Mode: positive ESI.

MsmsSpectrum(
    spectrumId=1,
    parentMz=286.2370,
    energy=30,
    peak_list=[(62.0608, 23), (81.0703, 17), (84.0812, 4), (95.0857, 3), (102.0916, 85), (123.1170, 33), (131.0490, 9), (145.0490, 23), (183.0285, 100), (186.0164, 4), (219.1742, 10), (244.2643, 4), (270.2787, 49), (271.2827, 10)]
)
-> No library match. Formula: undetermined. By mass alone: 123.1170 C9H15+, 102.0916 C5H12NO+, 81.0703 C6H9+. Observed at 11.7 min.

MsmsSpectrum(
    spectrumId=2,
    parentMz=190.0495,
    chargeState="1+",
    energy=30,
    peak_list=[(149.0232, 100, "C8H5O3+ (C2H3N lost)"), (150.0265, 4), (167.0337, 2)]
)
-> Best ion formula, uncertain: C10H8NO3+. Confidence 0.57. Observed at 11.7 min.

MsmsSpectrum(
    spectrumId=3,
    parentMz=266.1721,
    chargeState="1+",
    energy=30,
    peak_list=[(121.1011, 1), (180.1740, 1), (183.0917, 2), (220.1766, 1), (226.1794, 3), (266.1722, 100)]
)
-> Ion formula C13H25NNaO3+; adduct and structure open. This ion alone may not settle the call. Observed at 11.7 min.

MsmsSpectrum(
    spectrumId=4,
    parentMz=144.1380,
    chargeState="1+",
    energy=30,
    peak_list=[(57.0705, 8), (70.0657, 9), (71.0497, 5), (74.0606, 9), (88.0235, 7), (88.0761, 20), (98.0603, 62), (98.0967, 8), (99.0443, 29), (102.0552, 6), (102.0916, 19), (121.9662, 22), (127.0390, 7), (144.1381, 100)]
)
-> Ion C8H18NO+, likely [M+H]+ of C8H17NO; structure open. Observed at 11.7 min.

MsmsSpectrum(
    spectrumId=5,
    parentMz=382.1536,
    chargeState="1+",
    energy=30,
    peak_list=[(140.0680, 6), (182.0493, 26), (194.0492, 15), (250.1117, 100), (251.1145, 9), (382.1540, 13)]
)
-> Likely CSc1nc(NCC=C(C)C)c2ncn(C3OC(CO)C(O)C3O)c2n1 (C16H23N5O4S, [M+H]+). Likely class: Purine nucleosides. Confidence 0.75. Observed at 11.7 min.
Possible structures for C16H23N5O4S [M+H]+ (probability): CSc1nc(NCC=C(C)C)c2ncn(C3OC(CO)C(O)C3O)c2n1, p=0.75; something else, p=0.25

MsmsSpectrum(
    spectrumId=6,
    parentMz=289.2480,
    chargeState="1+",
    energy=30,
    peak_list=[(81.0699, 2), (88.0761, 2), (106.0864, 8, "C4H12NO2+"), (163.1478, 4, "C12H19+"), (180.1743, 10, "C12H22N+"), (198.1847, 8, "C12H24NO+ (C3H9NO2 lost)"), (201.9582, 2), (215.1055, 3), (226.1796, 100, "C13H24NO2+ (C2H9NO lost)"), (227.1833, 10), (228.2318, 15, "C14H30NO+ (CH3NO2 lost)"), (246.8492, 2), (270.2785, 4)]
)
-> Ion C15H33N2O3+, likely [M+NH4]+ of C15H29NO3; structure open. Confidence 0.83. Observed at 11.7 min.
Possible structures for C15H29NO3 [M+NH4]+ (probability): CN(C)C(=O)CCCCCCCCCCCC(=O)O (in silico), p=0.06; CCNC(=O)CCCCCCCCCCCC(=O)O (in silico), p=0.05; N-Dodecanoyl-N-methylglycine, CCCCCCCCCCCC(=O)N(C)CC(=O)O, p=0.05; Gly-C13:0, CCCCCCCCCCCCC(=O)NCC(=O)O, p=0.05; something else, p=0.79

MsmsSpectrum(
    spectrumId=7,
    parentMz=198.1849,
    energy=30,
    peak_list=[(69.0704, 53, "C5H9+"), (74.0970, 44, "C4H12N+"), (83.0859, 32, "C6H11+"), (97.1014, 17, "C7H13+"), (100.0759, 25, "C5H10NO+ (C7H14 lost)"), (107.0858, 11, "C8H11+ (C4H13NO lost)"), (111.1169, 40, "C8H15+ (C4H9NO lost)"), (115.9642, 100), (125.0024, 13), (133.9745, 94), (156.9904, 21), (163.1479, 31, "C12H19+ (H2O + NH3 lost)"), (181.1586, 17, "C12H21O+ (NH3 lost)"), (198.1850, 60, "C12H24NO+ precursor")]
)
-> Best ion formula, uncertain: C12H24NO+. Confidence 0.63. Observed at 11.7 min.

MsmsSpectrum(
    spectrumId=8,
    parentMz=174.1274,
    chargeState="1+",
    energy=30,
    peak_list=[(57.0706, 8, "C4H9+"), (62.0607, 13), (71.0860, 11, "C5H11+"), (86.0968, 66, "C5H12N+ (C7H4 lost)"), (87.1001, 7), (128.0705, 11), (128.1069, 14), (132.0807, 10, "C9H10N+ (C3H6 lost)"), (132.1018, 20), (145.0973, 7), (146.0601, 6), (146.0810, 9), (151.9398, 11), (174.1273, 100, "C12H16N+ precursor")]
)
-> Best ion formula, uncertain: C12H16N+. Confidence 0.56. The spectrum may be mixed. Observed at 11.7 min.
Possible structures for C12H15N [M+H]+ (probability): 3-(2-methylpropyl)-1H-indole, CC(C)Cc1c[nH]c2ccccc12, p=0.13; 3-butyl-1H-indole, CCCCc1c[nH]c2ccccc12, p=0.06; something else, p=0.81

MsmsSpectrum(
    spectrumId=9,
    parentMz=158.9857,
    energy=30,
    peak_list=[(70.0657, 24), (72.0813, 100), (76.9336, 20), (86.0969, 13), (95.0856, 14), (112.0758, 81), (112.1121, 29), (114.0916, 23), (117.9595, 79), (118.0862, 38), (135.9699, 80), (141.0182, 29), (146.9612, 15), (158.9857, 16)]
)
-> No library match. Formula: undetermined. Observed at 11.7 min.

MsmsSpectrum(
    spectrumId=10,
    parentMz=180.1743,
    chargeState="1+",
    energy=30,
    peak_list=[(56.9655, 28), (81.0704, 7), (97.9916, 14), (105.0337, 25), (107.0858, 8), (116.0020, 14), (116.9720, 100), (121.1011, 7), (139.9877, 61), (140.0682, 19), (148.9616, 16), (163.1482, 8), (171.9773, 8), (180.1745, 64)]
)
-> Ion formula C12H22N+; adduct and structure open. Possibly formed in the source. Much of the strong signal is not assigned to this ion. Observed at 11.7 min.

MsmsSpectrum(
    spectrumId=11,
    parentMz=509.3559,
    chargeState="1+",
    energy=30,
    peak_list=[(86.0969, 7, "C5H12N+"), (104.1072, 70, "C5H14NO+"), (105.1105, 3), (184.0733, 17), (266.1723, 100, "C13H25NNaO3+"), (267.1753, 11)]
)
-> Ion C26H50N2NaO6+, likely [2M+Na]+ of C13H25NO3; structure open. This ion alone may not settle the call. Confidence 0.82. Observed at 11.7 min.

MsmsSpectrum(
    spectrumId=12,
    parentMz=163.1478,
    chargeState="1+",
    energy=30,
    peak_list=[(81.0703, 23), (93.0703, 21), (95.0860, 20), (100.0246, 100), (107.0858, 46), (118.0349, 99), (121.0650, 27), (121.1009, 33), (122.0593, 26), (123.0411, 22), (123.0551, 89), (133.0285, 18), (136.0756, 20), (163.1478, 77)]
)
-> Ion formula C12H19+; adduct and structure open. Possibly formed in the source. The spectrum may be mixed. Observed at 11.7 min.

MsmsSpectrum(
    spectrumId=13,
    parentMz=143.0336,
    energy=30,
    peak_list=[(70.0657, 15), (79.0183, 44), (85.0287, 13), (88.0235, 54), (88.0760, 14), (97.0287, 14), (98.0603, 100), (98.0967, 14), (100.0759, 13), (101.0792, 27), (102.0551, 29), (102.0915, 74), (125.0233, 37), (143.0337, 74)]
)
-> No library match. Formula: undetermined. Neutral losses: H2O to 125.0233, CH2O2 to 97.0287, CH2O2 + H2O to 79.0183. By mass alone: 125.0233 C6H5O3+, 97.0287 C5H5O2+, 85.0287 C4H5O2+, 79.0183 C5H3O+. Observed at 11.7 min.

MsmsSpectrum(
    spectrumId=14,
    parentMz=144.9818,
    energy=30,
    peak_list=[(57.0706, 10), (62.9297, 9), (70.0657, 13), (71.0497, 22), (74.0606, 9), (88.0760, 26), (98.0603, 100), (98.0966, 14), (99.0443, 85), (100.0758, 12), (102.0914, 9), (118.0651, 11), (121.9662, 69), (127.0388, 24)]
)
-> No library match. Formula: undetermined. The spectrum may be mixed. Observed at 11.7 min.

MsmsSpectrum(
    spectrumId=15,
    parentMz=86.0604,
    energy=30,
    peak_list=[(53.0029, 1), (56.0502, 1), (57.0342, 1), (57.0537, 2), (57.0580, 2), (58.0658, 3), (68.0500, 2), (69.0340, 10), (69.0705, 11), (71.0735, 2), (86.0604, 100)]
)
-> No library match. Formula: undetermined. Neutral losses: NH3 to 69.0340, CO to 58.0658. By mass alone: 69.0340 C4H5O+, 68.0500 C4H6N+. The spectrum may be mixed. Observed at 11.8 min.

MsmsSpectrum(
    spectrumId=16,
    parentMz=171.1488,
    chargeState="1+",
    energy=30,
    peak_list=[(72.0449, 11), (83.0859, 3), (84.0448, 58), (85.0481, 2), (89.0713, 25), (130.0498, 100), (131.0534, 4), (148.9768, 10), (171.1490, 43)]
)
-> Best ion formula, uncertain: C9H19N2O+. Observed at 11.8 min.

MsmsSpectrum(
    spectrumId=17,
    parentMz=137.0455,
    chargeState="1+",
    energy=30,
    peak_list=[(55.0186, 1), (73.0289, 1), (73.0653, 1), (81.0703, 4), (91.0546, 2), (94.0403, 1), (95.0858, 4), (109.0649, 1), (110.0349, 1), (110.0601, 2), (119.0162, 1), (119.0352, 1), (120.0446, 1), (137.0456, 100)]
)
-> Ion formula C5H5N4O+; adduct and structure open. Observed at 11.8 min.

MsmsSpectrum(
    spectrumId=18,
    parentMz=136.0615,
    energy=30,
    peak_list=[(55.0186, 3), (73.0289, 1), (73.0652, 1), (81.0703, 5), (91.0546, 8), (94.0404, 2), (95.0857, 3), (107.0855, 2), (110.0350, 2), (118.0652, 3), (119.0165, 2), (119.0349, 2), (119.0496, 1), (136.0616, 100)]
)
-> Best ion formula, uncertain: C5H6N5+. A better scan would help confirm this. Observed at 11.8 min.

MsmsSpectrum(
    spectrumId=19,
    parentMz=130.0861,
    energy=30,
    peak_list=[(84.0448, 100, "C4H6NO+ (C2H6O lost)"), (84.0811, 5, "C5H10N+ (CH2O2 lost)"), (85.0481, 3), (87.0044, 25), (96.0096, 8), (113.9638, 4), (130.0862, 3, "C6H12NO2+ precursor")]
)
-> Ion C6H12NO2+, likely [M+H]+ of C6H11NO2; structure open. Confidence 0.82. The spectrum may be mixed. Observed at 11.8 min.

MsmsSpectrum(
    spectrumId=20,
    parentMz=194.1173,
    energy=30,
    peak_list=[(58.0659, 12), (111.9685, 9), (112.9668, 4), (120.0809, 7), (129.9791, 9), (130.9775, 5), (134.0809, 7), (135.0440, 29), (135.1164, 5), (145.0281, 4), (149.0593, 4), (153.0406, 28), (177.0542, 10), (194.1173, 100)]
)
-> Best ion formula, uncertain: C11H16NO2+. Observed at 11.8 min.

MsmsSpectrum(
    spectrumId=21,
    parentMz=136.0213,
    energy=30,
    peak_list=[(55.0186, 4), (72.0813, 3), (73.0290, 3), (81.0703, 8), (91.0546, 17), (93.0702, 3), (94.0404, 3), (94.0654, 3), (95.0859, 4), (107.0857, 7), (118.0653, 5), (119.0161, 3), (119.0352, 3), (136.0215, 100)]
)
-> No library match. Formula: undetermined. By mass alone: 73.0290 C3H5O2+. The spectrum may be mixed. Observed at 11.8 min.

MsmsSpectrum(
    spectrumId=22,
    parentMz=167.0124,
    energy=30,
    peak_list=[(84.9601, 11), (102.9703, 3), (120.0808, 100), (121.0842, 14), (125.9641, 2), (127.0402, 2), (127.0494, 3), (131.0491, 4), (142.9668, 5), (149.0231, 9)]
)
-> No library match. Formula: undetermined. The spectrum may be mixed. Observed at 11.8 min.

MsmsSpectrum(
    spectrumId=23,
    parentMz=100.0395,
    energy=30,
    peak_list=[(58.0294, 78, "C2H4NO+ (C2H2O lost)"), (60.0451, 100), (69.0340, 54), (82.0655, 19)]
)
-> Ion C4H6NO2+, likely [M+H]+ of C4H5NO2; structure open. Confidence 0.81. The spectrum may be mixed. Observed at 11.8 min.

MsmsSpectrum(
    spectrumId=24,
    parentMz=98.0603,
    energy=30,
    peak_list=[(53.0393, 5, "C4H5+ (CH3NO lost)"), (55.0185, 5, "C3H3O+ (C2H5N lost)"), (55.0550, 11, "C4H7+ (HNCO lost)"), (56.0502, 6, "C3H6N+ (C2H2O lost)"), (56.9655, 4), (57.0706, 6), (69.0341, 7, "C4H5O+ (CH3N lost)"), (70.0293, 6, "C3H4NO+ (C2H4 lost)"), (70.0657, 61, "C4H8N+ (CO lost)"), (71.0497, 4, "C4H7O+ (HCN lost)"), (79.0547, 9), (80.0498, 5, "C5H6N+ (H2O lost)"), (81.0703, 14), (98.0603, 100, "C5H8NO+ precursor")]
)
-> Best ion formula, uncertain: C5H8NO+. Confidence 0.66. The spectrum may be mixed. Observed at 11.8 min.

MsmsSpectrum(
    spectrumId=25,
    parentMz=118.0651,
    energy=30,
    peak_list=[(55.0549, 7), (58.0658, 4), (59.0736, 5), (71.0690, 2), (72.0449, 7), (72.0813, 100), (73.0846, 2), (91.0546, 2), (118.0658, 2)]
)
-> Ion formula C8H8N+; adduct and structure open. Much of the strong signal is not assigned to this ion. The spectrum may be mixed. Observed at 11.8 min.

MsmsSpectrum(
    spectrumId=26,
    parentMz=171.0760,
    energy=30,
    peak_list=[(72.0449, 12, "C3H6NO+ (C4H5NO2 lost)"), (83.0859, 4), (84.0448, 58, "C4H6NO+ (C3H5NO2 lost)"), (89.0713, 26, "C3H9N2O+ (C4H2O2 lost)"), (129.0701, 5), (130.0498, 100, "C5H8NO3+ (C2H3N lost)"), (131.0533, 4), (146.9610, 2), (148.9767, 8)]
)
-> [M+H-H2O]+ of C7H12N2O4; best candidate, uncertain: Aceglutamide, CC(=O)NC(CCC(N)=O)C(=O)O. Confidence 0.55. The spectrum may be mixed. Observed at 11.8 min.
Possible structures for C7H12N2O4 [M+H-H2O]+ (probability): Aceglutamide, CC(=O)NC(CCC(N)=O)C(=O)O, p=0.55; something else, p=0.45

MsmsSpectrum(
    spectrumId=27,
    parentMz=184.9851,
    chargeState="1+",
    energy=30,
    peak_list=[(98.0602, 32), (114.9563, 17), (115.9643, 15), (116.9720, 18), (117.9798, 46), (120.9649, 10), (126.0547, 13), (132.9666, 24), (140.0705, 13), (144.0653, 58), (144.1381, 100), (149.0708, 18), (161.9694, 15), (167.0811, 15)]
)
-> Likely inorganic or metal-containing ion. Confidence 0.80. Observed at 11.8 min.

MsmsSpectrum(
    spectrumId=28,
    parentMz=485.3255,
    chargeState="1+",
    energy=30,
    peak_list=[(69.0706, 31, "C5H9+"), (81.0703, 83, "C6H9+"), (95.0859, 29, "C7H11+"), (99.0807, 100, "C6H11O+"), (109.1014, 75, "C8H13+"), (125.0961, 24, "C8H13O+"), (127.1116, 35, "C8H15O+"), (135.1170, 32, "C10H15+"), (175.1116, 67, "C12H15O+"), (185.1323, 26, "C14H17+"), (203.1427, 54, "C14H19O+"), (283.2048, 23), (297.2205, 35), (313.2733, 42)]
)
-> Ion C30H45O5+, likely [M+H]+ of C30H44O5; structure open. Confidence 0.85. Observed at 11.8 min.

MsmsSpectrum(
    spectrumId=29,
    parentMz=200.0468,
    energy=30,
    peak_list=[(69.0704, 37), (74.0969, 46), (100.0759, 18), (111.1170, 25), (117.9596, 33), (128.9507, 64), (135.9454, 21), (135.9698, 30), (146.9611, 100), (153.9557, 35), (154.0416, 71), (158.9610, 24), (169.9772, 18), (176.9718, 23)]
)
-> Ion C9H11ClNO2+, likely [M+H]+ of C9H10ClNO2; structure open. Much of the strong signal is not assigned to this ion. The spectrum may be mixed. Observed at 11.8 min.

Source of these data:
Organism: Mus musculus
Acquired on: Thermo Q Exactive Orbitrap
Study design: Mice underwent unilateral renal ischemia-reperfusion (UIR) or sham surgery, then received FG4592 or vehicle daily for 18 days. Kidney metabolomes at day 21 were compared to study the AKI to CKD transition and the effect of FG4592.
Strain: C57BL/6
Time: day 21 after surgery
Treatment: unilateral ischemia-reperfusion (UIR)
Material: kidney
Method: positive mode
Study: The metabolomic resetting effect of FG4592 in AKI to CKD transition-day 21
